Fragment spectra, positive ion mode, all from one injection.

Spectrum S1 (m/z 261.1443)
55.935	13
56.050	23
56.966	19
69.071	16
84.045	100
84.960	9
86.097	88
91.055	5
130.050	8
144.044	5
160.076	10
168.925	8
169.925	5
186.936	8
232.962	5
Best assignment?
Ion C11H21N2O5+, likely [M+H]+ of C11H20N2O5; structure open. Class: Carboxylic acids and derivatives. Confidence 0.89. Eluted at 155 s.
Ranked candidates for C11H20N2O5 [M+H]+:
  gamma-Glu-Ile, CCC(C)C(NC(=O)CCC(N)C(=O)O)C(=O)O, p=0.21
  2-[[(4S)-4-amino-4-carboxybutanoyl]amino]hexanoic acid, CCCCC(NC(=O)CCC(N)C(=O)O)C(=O)O, p=0.13
  gamma-Glutamylleucine, CC(C)CC(NC(=O)CCC(N)C(=O)O)C(=O)O, p=0.08
  Glu-Leu, CC(C)CC(NC(=O)C(N)CCC(=O)O)C(=O)O, p=0.07
  not listed, p=0.51
Annotated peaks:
  56.050: C3H6N+
  69.071: C5H9+
  84.045: C4H6NO+
  86.097: C5H12N+
  91.055: C7H7+
  130.050: C5H8NO3+
  144.044: C9H6NO+
  160.076: C10H10NO+

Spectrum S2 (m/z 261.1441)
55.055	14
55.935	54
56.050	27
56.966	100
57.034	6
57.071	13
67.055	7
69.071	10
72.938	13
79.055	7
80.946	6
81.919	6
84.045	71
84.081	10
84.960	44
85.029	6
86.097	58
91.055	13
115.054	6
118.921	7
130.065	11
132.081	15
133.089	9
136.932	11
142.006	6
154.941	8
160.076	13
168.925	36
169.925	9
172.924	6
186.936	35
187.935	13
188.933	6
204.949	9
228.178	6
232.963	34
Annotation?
The ion is C11H21N2O5+. This scan alone may not settle the call. Much of the strong signal is not assigned to this ion. Eluted at 157 s.

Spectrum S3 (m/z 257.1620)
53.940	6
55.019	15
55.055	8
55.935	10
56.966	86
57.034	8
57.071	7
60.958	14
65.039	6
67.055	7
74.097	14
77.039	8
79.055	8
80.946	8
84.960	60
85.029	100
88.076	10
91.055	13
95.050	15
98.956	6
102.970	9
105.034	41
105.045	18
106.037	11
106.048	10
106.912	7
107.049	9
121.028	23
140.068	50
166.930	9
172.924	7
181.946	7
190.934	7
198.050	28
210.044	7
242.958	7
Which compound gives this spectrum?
The ion is C14H22N2NaO+. Another ion of the same compound would help confirm this. Much of the strong signal is not assigned to this ion. Eluted at 161 s.

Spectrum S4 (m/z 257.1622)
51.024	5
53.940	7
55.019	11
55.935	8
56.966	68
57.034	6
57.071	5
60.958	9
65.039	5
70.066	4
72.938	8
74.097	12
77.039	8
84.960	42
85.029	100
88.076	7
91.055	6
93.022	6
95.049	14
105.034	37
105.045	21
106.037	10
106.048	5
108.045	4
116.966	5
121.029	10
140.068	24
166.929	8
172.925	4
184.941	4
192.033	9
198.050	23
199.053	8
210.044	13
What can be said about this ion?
The ion is C14H22N2NaO+. Another ion of the same compound would help confirm this. Much of the strong signal is not assigned to this ion. Eluted at 161 s.

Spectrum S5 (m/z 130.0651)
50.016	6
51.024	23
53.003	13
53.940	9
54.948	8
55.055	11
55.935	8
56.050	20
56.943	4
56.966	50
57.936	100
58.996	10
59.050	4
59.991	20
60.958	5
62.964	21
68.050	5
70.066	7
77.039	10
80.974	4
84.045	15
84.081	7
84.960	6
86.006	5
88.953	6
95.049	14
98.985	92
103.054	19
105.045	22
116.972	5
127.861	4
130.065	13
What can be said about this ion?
Best ion formula, uncertain: C9H8N+. This spectrum alone may not be enough to confirm it. Much of the strong signal is not assigned to this ion. Eluted at 208 s.

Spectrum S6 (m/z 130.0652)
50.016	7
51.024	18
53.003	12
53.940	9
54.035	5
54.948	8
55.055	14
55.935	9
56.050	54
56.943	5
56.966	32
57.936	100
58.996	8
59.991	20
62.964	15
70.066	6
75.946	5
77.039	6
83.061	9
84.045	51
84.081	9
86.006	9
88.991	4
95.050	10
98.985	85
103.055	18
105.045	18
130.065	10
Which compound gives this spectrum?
Best ion formula, uncertain: C9H8N+. This spectrum alone may not be enough to confirm it. Much of the strong signal is not assigned to this ion. Eluted at 210 s.

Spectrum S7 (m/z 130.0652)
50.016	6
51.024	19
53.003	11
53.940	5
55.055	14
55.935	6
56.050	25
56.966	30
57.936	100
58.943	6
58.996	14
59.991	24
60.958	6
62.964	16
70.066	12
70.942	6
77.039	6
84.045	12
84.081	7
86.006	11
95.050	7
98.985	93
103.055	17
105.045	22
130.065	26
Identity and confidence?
Best ion formula, uncertain: C9H8N+. This scan alone may not settle the call. Much of the strong signal is not assigned to this ion. Eluted at 218 s.

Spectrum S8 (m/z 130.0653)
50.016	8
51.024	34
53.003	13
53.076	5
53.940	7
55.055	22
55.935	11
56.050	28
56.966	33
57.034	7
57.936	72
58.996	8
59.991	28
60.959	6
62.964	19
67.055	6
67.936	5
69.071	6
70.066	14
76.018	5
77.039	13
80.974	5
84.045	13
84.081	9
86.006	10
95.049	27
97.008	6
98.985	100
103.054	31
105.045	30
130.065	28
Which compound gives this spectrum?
Best ion formula, uncertain: C9H8N+. This scan alone may not settle the call. Much of the strong signal is not assigned to this ion. Eluted at 221 s.

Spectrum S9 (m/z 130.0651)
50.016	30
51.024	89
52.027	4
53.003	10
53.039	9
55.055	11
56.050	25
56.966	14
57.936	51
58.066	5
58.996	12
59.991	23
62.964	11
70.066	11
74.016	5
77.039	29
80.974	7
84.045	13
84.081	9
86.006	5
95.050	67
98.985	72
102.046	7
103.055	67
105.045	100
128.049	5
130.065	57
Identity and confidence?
The ion is C9H8N+. Much of the strong signal is not assigned to this ion. Eluted at 223 s.

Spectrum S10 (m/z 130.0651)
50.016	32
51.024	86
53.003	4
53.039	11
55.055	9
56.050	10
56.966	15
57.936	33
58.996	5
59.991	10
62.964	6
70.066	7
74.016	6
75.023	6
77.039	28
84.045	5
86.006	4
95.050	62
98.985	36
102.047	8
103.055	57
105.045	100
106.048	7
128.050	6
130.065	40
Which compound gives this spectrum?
The ion is C9H8N+. Eluted at 225 s.

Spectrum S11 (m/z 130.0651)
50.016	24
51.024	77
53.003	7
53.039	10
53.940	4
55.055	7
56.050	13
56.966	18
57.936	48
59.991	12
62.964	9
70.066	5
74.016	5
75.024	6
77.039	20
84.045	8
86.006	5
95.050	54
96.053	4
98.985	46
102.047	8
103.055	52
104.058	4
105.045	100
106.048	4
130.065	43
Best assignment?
The ion is C9H8N+. Much of the strong signal is not assigned to this ion. Eluted at 227 s.

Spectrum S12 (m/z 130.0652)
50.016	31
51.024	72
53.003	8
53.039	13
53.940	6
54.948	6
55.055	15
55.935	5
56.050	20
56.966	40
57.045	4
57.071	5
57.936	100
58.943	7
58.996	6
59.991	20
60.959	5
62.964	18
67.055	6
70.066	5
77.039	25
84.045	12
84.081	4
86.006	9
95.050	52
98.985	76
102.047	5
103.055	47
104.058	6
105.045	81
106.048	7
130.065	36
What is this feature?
Best ion formula, uncertain: C9H8N+. This scan alone may not settle the call. Much of the strong signal is not assigned to this ion. Eluted at 229 s.

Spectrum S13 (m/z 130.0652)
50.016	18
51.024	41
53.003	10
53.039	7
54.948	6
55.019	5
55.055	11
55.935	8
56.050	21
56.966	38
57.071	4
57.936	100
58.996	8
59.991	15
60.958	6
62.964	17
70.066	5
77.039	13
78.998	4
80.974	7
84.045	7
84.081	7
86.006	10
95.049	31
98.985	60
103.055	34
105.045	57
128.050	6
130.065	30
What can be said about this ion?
Best ion formula, uncertain: C9H8N+. This scan alone may not settle the call. Much of the strong signal is not assigned to this ion. Eluted at 231 s.

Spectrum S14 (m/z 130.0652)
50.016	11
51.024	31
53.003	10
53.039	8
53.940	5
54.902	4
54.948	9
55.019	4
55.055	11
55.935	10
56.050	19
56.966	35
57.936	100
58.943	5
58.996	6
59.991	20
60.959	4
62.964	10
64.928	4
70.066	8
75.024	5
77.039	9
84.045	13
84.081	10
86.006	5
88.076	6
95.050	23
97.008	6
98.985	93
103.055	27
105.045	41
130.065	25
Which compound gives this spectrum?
Best ion formula, uncertain: C9H8N+. This scan alone may not settle the call. Much of the strong signal is not assigned to this ion. Eluted at 234 s.

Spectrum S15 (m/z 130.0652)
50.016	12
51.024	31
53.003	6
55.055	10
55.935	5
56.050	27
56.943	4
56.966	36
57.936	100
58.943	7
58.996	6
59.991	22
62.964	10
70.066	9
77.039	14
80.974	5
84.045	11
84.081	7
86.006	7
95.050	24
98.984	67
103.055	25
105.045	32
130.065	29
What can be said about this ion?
Best ion formula, uncertain: C9H8N+. This scan alone may not settle the call. Much of the strong signal is not assigned to this ion. Eluted at 236 s.

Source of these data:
Method: reversed-phase C18 LC, Q Exactive, data-dependent MS/MS
Run type: pooled QC
Project: MetaboLights MTBLS946 - GNPS Urinary metabolomics reveals kynurenine pathway perturbation in newborns with transposition of great arteries after surgical repair.
